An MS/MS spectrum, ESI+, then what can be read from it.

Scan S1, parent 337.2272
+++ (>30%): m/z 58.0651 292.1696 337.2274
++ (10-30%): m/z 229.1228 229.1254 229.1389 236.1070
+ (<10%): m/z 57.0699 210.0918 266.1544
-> Ion formula probably C22H29N2O+. CE 30.
Peak assignments: 337.2274: C22H29N2O+ precursor; 292.1696: C20H22NO+ loss of C2H7N; 266.1544: C18H20NO+ loss of C4H9N; 236.1070: C16H14NO+; 210.0918: C14H12NO+; 58.0651: C3H8N+; 57.0699: C4H9+
